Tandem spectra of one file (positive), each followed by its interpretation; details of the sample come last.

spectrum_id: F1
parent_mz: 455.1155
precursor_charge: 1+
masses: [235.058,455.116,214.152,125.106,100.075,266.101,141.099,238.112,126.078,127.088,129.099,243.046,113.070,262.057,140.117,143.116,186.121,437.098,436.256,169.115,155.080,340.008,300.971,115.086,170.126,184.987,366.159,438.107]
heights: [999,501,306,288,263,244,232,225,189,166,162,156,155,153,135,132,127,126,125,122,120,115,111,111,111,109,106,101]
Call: By mass alone: 155.080 C7H11N2O2+, 140.117 C7H14N3+, 125.106 C7H13N2+, 113.070 C5H9N2O+, 100.075 C5H10NO+. Retention time: 570 s. CE 34.

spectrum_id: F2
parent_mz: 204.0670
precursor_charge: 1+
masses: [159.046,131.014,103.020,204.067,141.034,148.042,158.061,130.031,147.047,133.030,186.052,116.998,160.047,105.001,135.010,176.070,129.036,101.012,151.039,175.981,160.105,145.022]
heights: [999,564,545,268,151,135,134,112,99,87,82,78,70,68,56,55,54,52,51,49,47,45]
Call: Precursor loses CH3NO to 159.046, CH2O2 to 158.061. Retention time: 571 s. CE 14.

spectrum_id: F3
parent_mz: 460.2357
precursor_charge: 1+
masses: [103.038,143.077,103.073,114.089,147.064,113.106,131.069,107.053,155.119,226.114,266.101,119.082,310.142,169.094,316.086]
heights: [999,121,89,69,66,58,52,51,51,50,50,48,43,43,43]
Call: By mass alone: 147.064 C6H11O4+, 131.069 C6H11O3+, 113.106 C6H13N2+, 103.038 C4H7O3+. Retention time: 564 s. CE 34.

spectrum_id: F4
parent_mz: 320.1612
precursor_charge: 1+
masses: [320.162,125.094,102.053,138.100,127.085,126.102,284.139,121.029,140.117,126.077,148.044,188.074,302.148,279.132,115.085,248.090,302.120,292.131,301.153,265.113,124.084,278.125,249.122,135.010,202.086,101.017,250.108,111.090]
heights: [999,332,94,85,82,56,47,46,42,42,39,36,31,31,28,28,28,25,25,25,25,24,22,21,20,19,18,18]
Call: Precursor loses 2 H2O to 284.139. By mass alone: 140.117 C7H14N3+, 126.102 C6H12N3+, 102.053 C4H8NO2+. Retention time: 567 s. CE 23.

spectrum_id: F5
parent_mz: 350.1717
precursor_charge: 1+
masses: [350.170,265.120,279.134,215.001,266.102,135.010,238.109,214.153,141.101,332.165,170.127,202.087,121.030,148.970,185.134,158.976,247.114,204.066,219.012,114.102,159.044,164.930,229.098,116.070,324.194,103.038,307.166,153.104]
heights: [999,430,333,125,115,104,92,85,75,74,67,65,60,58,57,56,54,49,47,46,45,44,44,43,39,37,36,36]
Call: By mass alone: 170.127 C8H16N3O+, 141.101 C7H13N2O+, 114.102 C5H12N3+, 103.038 C4H7O3+. Retention time: 566 s. CE 26.

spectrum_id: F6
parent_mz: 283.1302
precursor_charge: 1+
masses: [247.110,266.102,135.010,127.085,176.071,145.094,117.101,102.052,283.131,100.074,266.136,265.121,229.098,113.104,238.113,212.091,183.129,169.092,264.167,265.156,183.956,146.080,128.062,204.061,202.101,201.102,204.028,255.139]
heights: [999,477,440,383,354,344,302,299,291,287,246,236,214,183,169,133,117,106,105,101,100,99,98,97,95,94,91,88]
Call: Precursor loses NH3 to 266.102, 3 H2O to 229.098. By mass alone: 127.085 C6H11N2O+, 117.101 C5H13N2O+. Retention time: 570 s. CE 20.

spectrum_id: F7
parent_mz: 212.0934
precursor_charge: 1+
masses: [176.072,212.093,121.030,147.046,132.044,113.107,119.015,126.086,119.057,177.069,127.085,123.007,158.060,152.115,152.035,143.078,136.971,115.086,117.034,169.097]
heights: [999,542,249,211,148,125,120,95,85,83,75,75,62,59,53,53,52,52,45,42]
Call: Candidate ion formulas, none certain: C7H18NO4S+, score 0.13. Precursor loses 2 H2O to 176.072, C3H9NO2 to 121.030. Retention time: 570 s. CE 14.5.

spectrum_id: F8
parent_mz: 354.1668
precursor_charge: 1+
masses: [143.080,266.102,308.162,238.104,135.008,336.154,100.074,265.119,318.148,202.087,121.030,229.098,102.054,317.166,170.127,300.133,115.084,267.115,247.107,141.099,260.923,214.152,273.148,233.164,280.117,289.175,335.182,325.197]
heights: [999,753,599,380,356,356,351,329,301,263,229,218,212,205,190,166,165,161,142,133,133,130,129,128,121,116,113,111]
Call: Precursor loses H2O to 336.154. By mass alone: 170.127 C8H16N3O+, 143.080 C6H11N2O2+, 102.054 C4H8NO2+, 100.074 C5H10NO+. Retention time: 567 s. CE 26.

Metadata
Organism: Homo sapiens
MS platform: Agilent 6550 QTOF
This injection: clinical group: unexplained infertility; method: HILIC positive mode; material: follicular fluid; sample source: Follicular fluid; fertility status: UI
Data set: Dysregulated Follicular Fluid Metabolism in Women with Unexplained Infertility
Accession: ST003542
